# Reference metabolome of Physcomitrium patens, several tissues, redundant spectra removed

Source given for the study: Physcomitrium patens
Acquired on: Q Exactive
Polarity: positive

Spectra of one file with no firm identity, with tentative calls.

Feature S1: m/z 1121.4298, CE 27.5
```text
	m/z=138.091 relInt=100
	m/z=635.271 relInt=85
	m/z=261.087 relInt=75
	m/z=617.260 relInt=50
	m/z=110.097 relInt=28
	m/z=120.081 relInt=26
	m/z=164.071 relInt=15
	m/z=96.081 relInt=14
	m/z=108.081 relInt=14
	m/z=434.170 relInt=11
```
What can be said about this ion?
Small ions: 138.091 C8H12NO+, 120.081 C8H10N+, 110.097 C7H12N+, 108.081 C7H10N+, 96.081 C6H10N+. Commonly read as 120.081 (phenylalanine immonium), though other structures fit.

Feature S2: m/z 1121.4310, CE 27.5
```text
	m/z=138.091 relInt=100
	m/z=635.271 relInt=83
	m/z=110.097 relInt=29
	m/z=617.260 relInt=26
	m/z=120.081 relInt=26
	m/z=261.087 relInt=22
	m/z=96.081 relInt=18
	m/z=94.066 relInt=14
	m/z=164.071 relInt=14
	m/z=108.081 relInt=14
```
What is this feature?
Small ions: 138.091 C8H12NO+, 120.081 C8H10N+, 110.097 C7H12N+, 108.081 C7H10N+, 96.081 C6H10N+, 94.066 C6H8N+. Commonly read as 120.081 (phenylalanine immonium), though other structures fit.

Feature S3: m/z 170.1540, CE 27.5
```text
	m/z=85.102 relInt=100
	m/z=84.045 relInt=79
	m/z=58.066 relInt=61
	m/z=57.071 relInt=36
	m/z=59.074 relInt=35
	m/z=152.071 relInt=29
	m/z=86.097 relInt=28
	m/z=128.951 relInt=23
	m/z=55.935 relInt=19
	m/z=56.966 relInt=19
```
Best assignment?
C10H20NO+; most likely C10H19NO as [M+H]+. No structure assigned. Estimated probability 0.82.
Fragment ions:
- 57.071 C4H9+
- 58.066 C3H8N+
- 84.045 C4H6NO+ (loss of C6H14)
- 85.102 C6H13+ (loss of C4H7NO)
- 86.097 C5H12N+ (loss of C5H8O)

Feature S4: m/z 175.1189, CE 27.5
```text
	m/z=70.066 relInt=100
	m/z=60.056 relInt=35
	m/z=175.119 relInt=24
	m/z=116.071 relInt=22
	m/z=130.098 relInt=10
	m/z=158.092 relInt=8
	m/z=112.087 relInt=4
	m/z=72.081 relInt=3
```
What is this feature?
Tentatively Arginine, NC(N)=NCCCC(N)C(=O)O (C6H14N4O2, [M+H]+). Class: Carboxylic acids and derivatives. Estimated probability 0.69.
Chance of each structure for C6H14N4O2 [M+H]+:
- 69% Arginine, NC(N)=NCCCC(N)C(=O)O
- 31% something else
Fragment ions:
- 70.066 C4H8N+
- 112.087 C5H10N3+ (loss of CH5NO2)
- 116.071 C5H10NO2+ (loss of CH5N3)
- 130.098 C5H12N3O+ (loss of CH3NO)
- 158.092 C6H12N3O2+ (loss of NH3)
- 175.119 C6H15N4O2+ (precursor)

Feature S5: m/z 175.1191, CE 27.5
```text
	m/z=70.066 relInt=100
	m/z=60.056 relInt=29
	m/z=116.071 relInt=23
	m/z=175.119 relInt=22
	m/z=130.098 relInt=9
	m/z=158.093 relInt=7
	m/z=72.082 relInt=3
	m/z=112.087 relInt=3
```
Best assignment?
Tentatively Arginine, NC(N)=NCCCC(N)C(=O)O (C6H14N4O2, [M+H]+). Class: Carboxylic acids and derivatives. Estimated probability 0.69.
Chance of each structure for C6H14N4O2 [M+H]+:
- 69% Arginine, NC(N)=NCCCC(N)C(=O)O
- 31% something else
Fragment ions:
- 70.066 C4H8N+
- 116.071 C5H10NO2+ (loss of CH5N3)
- 130.098 C5H12N3O+ (loss of CH3NO)
- 158.093 C6H12N3O2+ (loss of NH3)
- 175.119 C6H15N4O2+ (precursor)

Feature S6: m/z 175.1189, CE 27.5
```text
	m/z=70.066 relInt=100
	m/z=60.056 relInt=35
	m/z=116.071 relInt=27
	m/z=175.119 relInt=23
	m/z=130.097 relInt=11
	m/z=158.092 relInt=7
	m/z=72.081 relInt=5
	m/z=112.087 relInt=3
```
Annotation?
Tentatively Arginine, NC(N)=NCCCC(N)C(=O)O (C6H14N4O2, [M+H]+). Class: Carboxylic acids and derivatives. Estimated probability 0.70.
Chance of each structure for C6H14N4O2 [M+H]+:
- 70% Arginine, NC(N)=NCCCC(N)C(=O)O
- 30% something else
Fragment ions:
- 70.066 C4H8N+
- 72.081 C4H10N+
- 116.071 C5H10NO2+ (loss of CH5N3)
- 130.097 C5H12N3O+ (loss of CH3NO)
- 158.092 C6H12N3O2+ (loss of NH3)
- 175.119 C6H15N4O2+ (precursor)

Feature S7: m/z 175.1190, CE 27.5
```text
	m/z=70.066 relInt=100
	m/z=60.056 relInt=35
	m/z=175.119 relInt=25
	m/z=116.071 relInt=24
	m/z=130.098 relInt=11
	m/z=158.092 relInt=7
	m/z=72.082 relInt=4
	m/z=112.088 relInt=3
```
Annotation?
Tentatively Arginine, NC(N)=NCCCC(N)C(=O)O (C6H14N4O2, [M+H]+). Class: Carboxylic acids and derivatives. Estimated probability 0.70.
Chance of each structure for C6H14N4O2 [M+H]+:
- 70% Arginine, NC(N)=NCCCC(N)C(=O)O
- 30% something else
Fragment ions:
- 70.066 C4H8N+
- 116.071 C5H10NO2+ (loss of CH5N3)
- 130.098 C5H12N3O+ (loss of CH3NO)
- 158.092 C6H12N3O2+ (loss of NH3)
- 175.119 C6H15N4O2+ (precursor)

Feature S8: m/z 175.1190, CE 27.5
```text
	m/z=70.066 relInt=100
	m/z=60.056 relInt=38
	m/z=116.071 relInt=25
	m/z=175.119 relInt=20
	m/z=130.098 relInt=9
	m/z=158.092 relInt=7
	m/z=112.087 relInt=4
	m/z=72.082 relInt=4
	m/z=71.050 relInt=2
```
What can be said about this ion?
Tentatively Arginine, NC(N)=NCCCC(N)C(=O)O (C6H14N4O2, [M+H]+). Class: Carboxylic acids and derivatives. Estimated probability 0.69.
Chance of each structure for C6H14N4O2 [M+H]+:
- 69% Arginine, NC(N)=NCCCC(N)C(=O)O
- 31% something else
Fragment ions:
- 70.066 C4H8N+
- 72.082 C4H10N+
- 112.087 C5H10N3+ (loss of CH5NO2)
- 116.071 C5H10NO2+ (loss of CH5N3)
- 130.098 C5H12N3O+ (loss of CH3NO)
- 158.092 C6H12N3O2+ (loss of NH3)
- 175.119 C6H15N4O2+ (precursor)

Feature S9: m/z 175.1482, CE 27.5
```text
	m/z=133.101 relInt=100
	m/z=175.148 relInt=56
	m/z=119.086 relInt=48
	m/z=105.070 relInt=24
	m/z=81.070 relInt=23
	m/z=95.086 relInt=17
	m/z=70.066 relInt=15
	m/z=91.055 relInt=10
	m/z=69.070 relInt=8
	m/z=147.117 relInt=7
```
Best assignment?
Losses from the precursor: C3H6 to 133.101, C4H8 to 119.086. Small ions: 133.101 C10H13+, 119.086 C9H11+, 105.070 C8H9+, 95.086 C7H11+, 91.055 C7H7+, 81.070 C6H9+, 69.070 C5H9+.

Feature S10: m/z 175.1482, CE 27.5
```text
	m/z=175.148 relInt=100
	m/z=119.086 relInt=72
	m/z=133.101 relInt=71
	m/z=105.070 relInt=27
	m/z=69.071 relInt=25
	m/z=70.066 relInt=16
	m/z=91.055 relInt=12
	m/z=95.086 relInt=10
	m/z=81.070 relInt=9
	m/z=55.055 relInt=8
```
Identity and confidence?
Losses from the precursor: C3H6 to 133.101, C4H8 to 119.086. Small ions: 133.101 C10H13+, 119.086 C9H11+, 105.070 C8H9+, 95.086 C7H11+, 91.055 C7H7+, 81.070 C6H9+, 69.071 C5H9+. Commonly read as 91.055 (benzyl or tropylium), though other structures fit.

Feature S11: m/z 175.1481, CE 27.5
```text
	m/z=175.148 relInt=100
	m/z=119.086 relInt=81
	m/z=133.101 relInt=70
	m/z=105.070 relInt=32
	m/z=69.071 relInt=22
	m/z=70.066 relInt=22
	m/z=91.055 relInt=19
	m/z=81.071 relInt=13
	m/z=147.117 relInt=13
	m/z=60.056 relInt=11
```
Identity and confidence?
Losses from the precursor: C2H4 to 147.117, C3H6 to 133.101, C4H8 to 119.086. Small ions: 147.117 C11H15+, 133.101 C10H13+, 119.086 C9H11+, 105.070 C8H9+, 91.055 C7H7+, 81.071 C6H9+. Commonly read as 91.055 (benzyl or tropylium), though other structures fit.

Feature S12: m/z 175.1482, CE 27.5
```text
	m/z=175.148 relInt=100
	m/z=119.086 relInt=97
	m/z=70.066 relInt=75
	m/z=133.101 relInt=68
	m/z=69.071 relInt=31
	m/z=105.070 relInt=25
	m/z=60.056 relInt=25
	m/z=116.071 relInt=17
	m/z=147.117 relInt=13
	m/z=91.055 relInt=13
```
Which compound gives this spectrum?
Losses from the precursor: C2H4 to 147.117, C3H6 to 133.101, C4H8 to 119.086. Small ions: 147.117 C11H15+, 133.101 C10H13+, 119.086 C9H11+, 105.070 C8H9+, 69.071 C5H9+.

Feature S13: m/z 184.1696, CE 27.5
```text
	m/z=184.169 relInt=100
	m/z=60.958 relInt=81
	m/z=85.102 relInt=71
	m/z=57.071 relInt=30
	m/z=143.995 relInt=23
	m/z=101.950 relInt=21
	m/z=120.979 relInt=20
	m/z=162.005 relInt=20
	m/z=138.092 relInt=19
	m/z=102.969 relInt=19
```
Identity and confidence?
Ion formula probably C11H22NO+. Some main peaks are unassigned, so the spectrum may be mixed.

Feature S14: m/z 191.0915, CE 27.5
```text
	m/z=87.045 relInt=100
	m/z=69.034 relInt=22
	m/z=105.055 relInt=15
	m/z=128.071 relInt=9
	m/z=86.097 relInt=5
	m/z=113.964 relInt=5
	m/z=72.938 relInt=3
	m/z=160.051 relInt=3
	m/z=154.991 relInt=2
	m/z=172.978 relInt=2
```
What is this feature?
Ion formula probably C8H15O5+. This spectrum alone may not be enough to confirm it. Estimated probability 0.84.
Chance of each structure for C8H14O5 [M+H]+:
- 19% CC(O)CC(=O)OC(C)CC(=O)O
- 81% something else
Fragment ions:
- 69.034 C4H5O+
- 87.045 C4H7O2+
- 105.055 C4H9O3+ (loss of C4H6O2)

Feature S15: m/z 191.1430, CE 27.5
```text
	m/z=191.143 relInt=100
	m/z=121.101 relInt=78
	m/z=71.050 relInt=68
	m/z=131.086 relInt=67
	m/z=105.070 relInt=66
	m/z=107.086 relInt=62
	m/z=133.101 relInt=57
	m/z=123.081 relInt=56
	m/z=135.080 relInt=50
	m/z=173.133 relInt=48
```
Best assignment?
Ion formula probably C13H19O+. This spectrum alone may not be enough to confirm it. Estimated probability 0.82.
Chance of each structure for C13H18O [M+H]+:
- 9% 4-(2,6,6-trimethylcyclohex-2-en-1-ylidene)but-3-en-2-one, CC(=O)C=C=C1C(C)=CCCC1(C)C
- 3% 4-(6,6-dimethyl-2-bicyclo[3.1.1]hept-2-enyl)but-3-en-2-one, CC(=O)C=CC1=CCC2CC1C2(C)C
- 88% something else
Fragment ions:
- 71.050 C4H7O+
- 105.070 C8H9+ (loss of C5H10O)
- 107.086 C8H11+ (loss of C5H8O)
- 121.101 C9H13+ (loss of C4H6O)
- 123.081 C8H11O+ (loss of C5H8)
- 131.086 C10H11+ (loss of C3H8O)
- 133.101 C10H13+ (loss of C3H6O)
- 135.080 C9H11O+ (loss of C4H8)
- 173.133 C13H17+ (loss of H2O)
- 191.143 C13H19O+ (precursor)

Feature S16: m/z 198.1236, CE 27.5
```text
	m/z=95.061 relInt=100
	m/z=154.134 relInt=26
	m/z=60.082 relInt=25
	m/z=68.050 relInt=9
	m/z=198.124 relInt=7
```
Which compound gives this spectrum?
[M+H]+ of C9H15N3O2, probably Hercynine, C[N+](C)(C)C(Cc1cnc[nH]1)C(=O)[O-]. Class: Carboxylic acids and derivatives. Estimated probability 0.71.
Chance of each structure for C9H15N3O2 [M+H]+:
- 71% Hercynine, C[N+](C)(C)C(Cc1cnc[nH]1)C(=O)[O-]
- 29% something else
Fragment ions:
- 60.082 C3H10N+ protonated trimethylamine
- 68.050 C4H6N+
- 95.061 C5H7N2+
- 154.134 C8H16N3+ (loss of CO2)
- 198.124 C9H16N3O2+ (precursor)

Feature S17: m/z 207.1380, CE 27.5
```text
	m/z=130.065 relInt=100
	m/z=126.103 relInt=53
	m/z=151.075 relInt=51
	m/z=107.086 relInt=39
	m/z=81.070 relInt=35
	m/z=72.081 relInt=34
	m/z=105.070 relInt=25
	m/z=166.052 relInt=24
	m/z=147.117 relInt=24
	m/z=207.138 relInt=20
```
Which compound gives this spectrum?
The ion is C13H19O2+. Estimated probability 0.91.
Fragment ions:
- 81.070 C6H9+
- 105.070 C8H9+
- 107.086 C8H11+
- 147.117 C11H15+ (loss of C2H4O2)
- 151.075 C9H11O2+ (loss of C4H8)
- 207.138 C13H19O2+ (precursor)

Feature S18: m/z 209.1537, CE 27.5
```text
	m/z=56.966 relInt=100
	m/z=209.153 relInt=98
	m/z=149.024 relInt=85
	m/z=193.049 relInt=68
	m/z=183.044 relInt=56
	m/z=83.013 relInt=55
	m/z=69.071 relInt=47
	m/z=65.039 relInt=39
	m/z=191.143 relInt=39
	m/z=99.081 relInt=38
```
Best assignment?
The ion is C13H21O2+. Estimated probability 0.97.
Chance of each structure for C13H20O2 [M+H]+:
- 47% CC(=O)C=CC12OC1(C)CCCC2(C)C
- 11% CC1CC=C2C(C)(C)CC(=O)CC2(C)O1
- 42% something else
Fragment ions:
- 65.039 C5H5+
- 69.071 C5H9+
- 83.013 C4H3O2+
- 99.081 C6H11O+
- 191.143 C13H19O+ (loss of H2O)
- 209.153 C13H21O2+ (precursor)

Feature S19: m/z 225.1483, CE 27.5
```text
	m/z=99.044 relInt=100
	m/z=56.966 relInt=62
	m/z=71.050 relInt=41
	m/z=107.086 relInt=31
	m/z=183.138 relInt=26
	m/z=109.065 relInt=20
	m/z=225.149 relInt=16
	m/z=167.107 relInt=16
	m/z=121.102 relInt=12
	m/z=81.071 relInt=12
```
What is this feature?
C13H21O3+; most likely C13H20O3 as [M+H]+. No structure assigned. Estimated probability 0.84.
Fragment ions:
- 71.050 C4H7O+
- 81.071 C6H9+
- 99.044 C5H7O2+
- 107.086 C8H11+
- 109.065 C7H9O+
- 121.102 C9H13+
- 167.107 C10H15O2+ (loss of C3H6O)
- 183.138 C11H19O2+ (loss of C2H2O)
- 225.149 C13H21O3+ (precursor)

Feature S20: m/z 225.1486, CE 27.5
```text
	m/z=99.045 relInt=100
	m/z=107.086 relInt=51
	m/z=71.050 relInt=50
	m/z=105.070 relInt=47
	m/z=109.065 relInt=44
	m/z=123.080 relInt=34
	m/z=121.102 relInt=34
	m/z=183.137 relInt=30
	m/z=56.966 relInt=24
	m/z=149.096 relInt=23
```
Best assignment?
C13H21O3+; most likely C13H20O3 as [M+H]+. No structure assigned. Estimated probability 0.81.
Fragment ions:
- 71.050 C4H7O+
- 99.045 C5H7O2+
- 105.070 C8H9+
- 107.086 C8H11+
- 109.065 C7H9O+
- 121.102 C9H13+
- 123.080 C8H11O+
- 149.096 C10H13O+ (loss of C3H8O2)
- 183.137 C11H19O2+ (loss of C2H2O)

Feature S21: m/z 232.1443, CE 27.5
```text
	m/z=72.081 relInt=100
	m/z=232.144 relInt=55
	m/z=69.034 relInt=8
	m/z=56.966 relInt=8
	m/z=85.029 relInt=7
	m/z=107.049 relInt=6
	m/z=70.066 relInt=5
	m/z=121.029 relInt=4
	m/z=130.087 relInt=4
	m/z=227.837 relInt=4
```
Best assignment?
Small ions: 107.049 C7H7O+, 69.034 C4H5O+.

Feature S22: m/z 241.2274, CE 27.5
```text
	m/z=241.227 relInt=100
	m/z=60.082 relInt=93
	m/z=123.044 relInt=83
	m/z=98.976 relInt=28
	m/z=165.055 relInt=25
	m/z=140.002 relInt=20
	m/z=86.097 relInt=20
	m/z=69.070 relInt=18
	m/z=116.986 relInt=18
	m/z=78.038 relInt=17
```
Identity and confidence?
Ion formula probably C14H29N2O+. Some main peaks are unassigned, so the spectrum may be mixed.

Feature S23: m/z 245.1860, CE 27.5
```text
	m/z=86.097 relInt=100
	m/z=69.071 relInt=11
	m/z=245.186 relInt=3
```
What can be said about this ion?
[M+H]+ of C12H24N2O3; a weak lead is H-Leu-Ile-OH, CCC(C)C(NC(=O)C(N)CC(C)C)C(=O)O or something close to it. Class: Carboxylic acids and derivatives. Estimated probability 0.52.
Chance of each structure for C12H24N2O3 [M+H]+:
- 6% Isoleucylisoleucine, CCC(C)C(N)C(=O)NC(C(=O)O)C(C)CC
- 5% Leucylleucine, CC(C)CC(N)C(=O)NC(CC(C)C)C(=O)O
- 5% H-Leu-Ile-OH, CCC(C)C(NC(=O)C(N)CC(C)C)C(=O)O
- 4% H-Ile-Leu-OH, CCC(C)C(N)C(=O)NC(CC(C)C)C(=O)O
- 80% something else
Fragment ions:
- 69.071 C5H9+
- 86.097 C5H12N+
- 245.186 C12H25N2O3+ (precursor)

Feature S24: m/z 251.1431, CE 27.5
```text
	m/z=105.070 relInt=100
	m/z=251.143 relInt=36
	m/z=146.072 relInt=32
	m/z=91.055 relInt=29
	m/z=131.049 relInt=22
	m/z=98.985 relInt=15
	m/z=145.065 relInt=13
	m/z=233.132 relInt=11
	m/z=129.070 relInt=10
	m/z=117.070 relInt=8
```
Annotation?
C18H19O+; most likely C18H18O as [M+H]+. No structure assigned. Estimated probability 0.70.
Fragment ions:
- 91.055 C7H7+
- 105.070 C8H9+
- 117.070 C9H9+
- 129.070 C10H9+
- 131.049 C9H7O+
- 145.065 C10H9O+
- 146.072 C10H10O+•
- 251.143 C18H19O+ (precursor)

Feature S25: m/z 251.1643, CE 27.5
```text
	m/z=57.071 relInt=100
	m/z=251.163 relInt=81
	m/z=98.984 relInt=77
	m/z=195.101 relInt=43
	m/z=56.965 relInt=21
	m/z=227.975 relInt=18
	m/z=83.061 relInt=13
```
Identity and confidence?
Ion formula probably C15H23O3+. This spectrum alone may not be enough to confirm it. Estimated probability 0.70.
Fragment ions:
- 57.071 C4H9+
- 195.101 C11H15O3+ (loss of C4H8)
- 251.163 C15H23O3+ (precursor)

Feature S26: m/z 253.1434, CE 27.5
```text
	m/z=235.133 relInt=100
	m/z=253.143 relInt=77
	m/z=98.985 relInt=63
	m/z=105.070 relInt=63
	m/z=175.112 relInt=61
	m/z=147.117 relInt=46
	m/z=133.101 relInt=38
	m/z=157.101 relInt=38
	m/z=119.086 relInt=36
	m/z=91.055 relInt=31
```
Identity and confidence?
C14H21O4+; most likely C14H20O4 as [M+H]+. No structure assigned. Estimated probability 0.85.
Fragment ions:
- 91.055 C7H7+
- 105.070 C8H9+
- 119.086 C9H11+
- 133.101 C10H13+
- 147.117 C11H15+
- 157.101 C12H13+ (loss of C2H8O4)
- 175.112 C12H15O+ (loss of C2H6O3)
- 235.133 C14H19O3+ (loss of H2O)
- 253.143 C14H21O4+ (precursor)

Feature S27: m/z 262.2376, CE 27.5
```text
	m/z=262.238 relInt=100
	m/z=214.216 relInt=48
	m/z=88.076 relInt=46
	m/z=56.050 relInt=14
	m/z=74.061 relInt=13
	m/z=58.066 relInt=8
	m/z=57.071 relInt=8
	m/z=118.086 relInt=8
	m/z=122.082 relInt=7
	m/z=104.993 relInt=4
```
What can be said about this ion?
[M+H]+ of C14H31NO3; a weak lead is N,N-bis(2-hydroxyethyl)decan-1-amine oxide, CCCCCCCCCC[N+]([O-])(CCO)CCO or something close to it. Estimated probability 0.63.
Chance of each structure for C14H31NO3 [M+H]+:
- 63% N,N-bis(2-hydroxyethyl)decan-1-amine oxide, CCCCCCCCCC[N+]([O-])(CCO)CCO
- 37% something else
Fragment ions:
- 56.050 C3H6N+
- 57.071 C4H9+
- 58.066 C3H8N+
- 74.061 C3H8NO+
- 88.076 C4H10NO+
- 118.086 C5H12NO2+
- 122.082 C4H12NO3+
- 214.216 C13H28NO+ (loss of CH4O2)
- 262.238 C14H32NO3+ (precursor)

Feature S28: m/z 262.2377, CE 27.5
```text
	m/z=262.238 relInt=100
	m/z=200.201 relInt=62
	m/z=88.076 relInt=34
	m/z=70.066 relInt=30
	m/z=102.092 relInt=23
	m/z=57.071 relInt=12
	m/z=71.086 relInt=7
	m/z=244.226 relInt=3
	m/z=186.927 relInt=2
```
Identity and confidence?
[M+H]+ of C14H31NO3, probably 2-[2-(2-hydroxyethoxy)ethyl-octylamino]ethanol, CCCCCCCCN(CCO)CCOCCO. Class: Organonitrogen compounds. Estimated probability 0.70.
Chance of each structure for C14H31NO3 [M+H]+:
- 70% 2-[2-(2-hydroxyethoxy)ethyl-octylamino]ethanol, CCCCCCCCN(CCO)CCOCCO
- 30% something else
Fragment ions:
- 57.071 C4H9+
- 70.066 C4H8N+
- 71.086 C5H11+
- 88.076 C4H10NO+
- 102.092 C5H12NO+
- 200.201 C12H26NO+ (loss of C2H6O2)
- 262.238 C14H32NO3+ (precursor)

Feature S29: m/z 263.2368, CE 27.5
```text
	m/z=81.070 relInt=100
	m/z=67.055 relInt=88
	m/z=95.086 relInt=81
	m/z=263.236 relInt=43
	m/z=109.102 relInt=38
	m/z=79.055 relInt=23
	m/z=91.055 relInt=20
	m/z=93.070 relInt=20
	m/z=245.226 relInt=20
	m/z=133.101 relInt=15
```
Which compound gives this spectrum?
The ion is C18H31O+. Class: Fatty Acyls. Estimated probability 1.00.
Fragment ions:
- 67.055 C5H7+
- 79.055 C6H7+
- 81.070 C6H9+
- 91.055 C7H7+
- 93.070 C7H9+
- 95.086 C7H11+
- 109.102 C8H13+
- 133.101 C10H13+
- 245.226 C18H29+ (loss of H2O)
- 263.236 C18H31O+ (precursor)

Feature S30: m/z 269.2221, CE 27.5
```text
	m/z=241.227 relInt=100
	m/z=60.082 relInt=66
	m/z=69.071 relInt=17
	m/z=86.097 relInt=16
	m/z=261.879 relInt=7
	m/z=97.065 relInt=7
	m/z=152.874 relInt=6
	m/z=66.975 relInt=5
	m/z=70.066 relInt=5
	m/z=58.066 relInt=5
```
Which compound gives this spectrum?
Ion formula probably C15H29N2O2+.

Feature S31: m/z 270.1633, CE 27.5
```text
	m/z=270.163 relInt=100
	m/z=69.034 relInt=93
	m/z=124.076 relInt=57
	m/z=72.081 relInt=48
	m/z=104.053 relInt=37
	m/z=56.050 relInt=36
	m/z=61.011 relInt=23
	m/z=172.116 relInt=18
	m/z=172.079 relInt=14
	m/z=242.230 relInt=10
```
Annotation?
Small ions: 124.076 C7H10NO+, 72.081 C4H10N+.

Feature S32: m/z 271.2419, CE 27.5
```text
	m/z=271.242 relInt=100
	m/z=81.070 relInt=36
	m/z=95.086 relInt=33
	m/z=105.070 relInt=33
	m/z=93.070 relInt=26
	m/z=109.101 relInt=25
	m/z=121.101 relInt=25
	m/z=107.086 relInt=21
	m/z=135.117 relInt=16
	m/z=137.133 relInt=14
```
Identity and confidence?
Ion formula probably C20H31+. This spectrum alone may not be enough to confirm it. Estimated probability 0.62.
Fragment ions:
- 81.070 C6H9+
- 93.070 C7H9+
- 95.086 C7H11+
- 105.070 C8H9+
- 107.086 C8H11+
- 109.101 C8H13+
- 121.101 C9H13+
- 135.117 C10H15+
- 137.133 C10H17+
- 271.242 C20H31+ (precursor)

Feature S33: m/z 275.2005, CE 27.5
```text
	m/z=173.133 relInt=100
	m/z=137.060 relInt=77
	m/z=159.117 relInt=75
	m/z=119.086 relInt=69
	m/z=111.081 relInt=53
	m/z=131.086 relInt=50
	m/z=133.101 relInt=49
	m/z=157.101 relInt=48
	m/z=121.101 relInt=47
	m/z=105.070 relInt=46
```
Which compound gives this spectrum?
Small ions: 173.133 C13H17+, 157.101 C12H13+, 133.101 C10H13+, 131.086 C10H11+, 121.101 C9H13+, 119.086 C9H11+, 111.081 C7H11O+, 105.070 C8H9+.

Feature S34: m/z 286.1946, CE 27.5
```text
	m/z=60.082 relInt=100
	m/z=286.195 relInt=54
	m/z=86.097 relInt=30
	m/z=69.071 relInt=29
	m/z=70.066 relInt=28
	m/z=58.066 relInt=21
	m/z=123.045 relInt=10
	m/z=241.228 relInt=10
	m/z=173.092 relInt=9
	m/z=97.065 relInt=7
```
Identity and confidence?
Small ions: 97.065 C6H9O+, 86.097 C5H12N+. Commonly read as 86.097 (leucine or isoleucine immonium), though other structures fit.
